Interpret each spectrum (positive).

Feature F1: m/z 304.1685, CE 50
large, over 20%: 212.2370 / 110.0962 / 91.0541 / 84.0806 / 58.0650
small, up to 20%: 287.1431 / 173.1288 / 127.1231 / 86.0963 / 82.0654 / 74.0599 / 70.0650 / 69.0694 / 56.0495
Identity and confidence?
Tentative formulas, best first: C13H26N3O3S+, score 0.80; C21H22NO+, score 0.19. The first would be C13H25N3O3S as [M+H]+. Assuming C13H26N3O3S+: assigned ions: 173.1288 C8H17N2O2+, 127.1231 C7H15N2+, 110.0962 C7H12N+, 91.0541 C7H7+, 86.0963 C5H12N+, 84.0806 C5H10N+, 82.0654 C5H8N+, 74.0599 C3H8NO+, 70.0650 C4H8N+, 69.0694 C5H9+, 58.0650 C3H8N+, 56.0495 C3H6N+. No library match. The spectrum may be mixed. Retention 7.3 min.

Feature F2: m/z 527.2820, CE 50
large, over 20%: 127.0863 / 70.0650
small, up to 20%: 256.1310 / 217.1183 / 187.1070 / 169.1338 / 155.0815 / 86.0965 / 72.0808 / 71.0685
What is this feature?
Tentative composition C23H39N6O8+. Retention 7.3 min.
Peak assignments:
m/z 70.0650 C4H8N+
m/z 72.0808 C4H10N+
m/z 86.0965 C5H12N+
m/z 127.0863 C6H11N2O+
m/z 155.0815 C7H11N2O2+
m/z 169.1338 C9H17N2O+
m/z 187.1070 C8H15N2O3+
m/z 217.1183 C9H17N2O4+

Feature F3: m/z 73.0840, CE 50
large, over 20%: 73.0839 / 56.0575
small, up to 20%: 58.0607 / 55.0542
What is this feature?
Ion formula C4H10N+; adduct and structure open. The selected precursor is its M+1 isotope peak. Retention 7.3 min.

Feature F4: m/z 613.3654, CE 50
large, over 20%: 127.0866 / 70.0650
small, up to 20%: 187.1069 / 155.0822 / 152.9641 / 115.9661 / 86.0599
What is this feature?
Fragments with one fitting formula: 127.0866 C6H11N2O+, 86.0599 C4H8NO+, 70.0650 C4H8N+. Often a marker: 70.0650 (proline immonium); isomers are possible. No confident formula. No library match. Retention 7.3 min.

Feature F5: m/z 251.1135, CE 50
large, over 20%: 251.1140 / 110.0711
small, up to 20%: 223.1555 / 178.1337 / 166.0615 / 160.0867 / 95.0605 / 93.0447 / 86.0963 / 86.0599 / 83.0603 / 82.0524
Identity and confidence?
C11H15N4O3+; most likely C11H14N4O3 as [M+H]+. No structure assigned. The spectrum may be mixed. Retention 7.3 min.
Peak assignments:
m/z 83.0603 C4H7N2+ loss of C7H8N2O3
m/z 86.0599 C4H8NO+ loss of C7H7N3O2
m/z 86.0963 C5H12N+ loss of C6H3N3O3
m/z 93.0447 C5H5N2+ loss of C6H10N2O3
m/z 95.0605 C5H7N2+ loss of C6H8N2O3
m/z 110.0711 C5H8N3+ loss of C6H7NO3
m/z 160.0867 C9H10N3+ loss of C2H5NO3
m/z 166.0615 C7H8N3O2+ loss of C4H7NO
m/z 251.1140 C11H15N4O3+ precursor

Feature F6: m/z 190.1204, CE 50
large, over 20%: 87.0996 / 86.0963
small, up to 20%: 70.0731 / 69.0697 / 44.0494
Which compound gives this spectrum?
Fragments with one fitting formula: 86.0963 C5H12N+, 69.0697 C5H9+, 44.0494 C2H6N+. Often a marker: 86.0963 (leucine or isoleucine immonium); isomers are possible. No confident formula. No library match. The spectrum may be mixed. Retention 7.3 min.

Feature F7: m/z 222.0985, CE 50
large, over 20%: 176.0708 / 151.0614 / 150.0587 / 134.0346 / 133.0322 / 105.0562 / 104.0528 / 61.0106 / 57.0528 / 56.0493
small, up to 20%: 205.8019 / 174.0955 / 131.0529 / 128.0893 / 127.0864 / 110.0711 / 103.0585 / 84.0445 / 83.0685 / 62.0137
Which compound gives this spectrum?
Ion formula C8H17N2O3S+; adduct and structure open. The selected precursor is its M+1 isotope peak. Retention 7.3 min.

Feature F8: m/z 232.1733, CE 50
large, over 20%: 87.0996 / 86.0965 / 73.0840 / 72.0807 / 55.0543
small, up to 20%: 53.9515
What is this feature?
Tentatively ValylIsoleucine, CCC(C)C(NC(=O)C(N)C(C)C)C(=O)O or a related isomer (C11H22N2O3, [M+H]+). Class: Carboxylic acids and derivatives. The selected precursor is its M+1 isotope peak. Retention 7.3 min.

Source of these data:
Sample origin: Escherichia coli
MS platform: Thermo Orbitrap Exploris 240
Strain: clinical isolate
Treatment: untreated growth control
Time: 4 h
Material: culture supernatant
Project: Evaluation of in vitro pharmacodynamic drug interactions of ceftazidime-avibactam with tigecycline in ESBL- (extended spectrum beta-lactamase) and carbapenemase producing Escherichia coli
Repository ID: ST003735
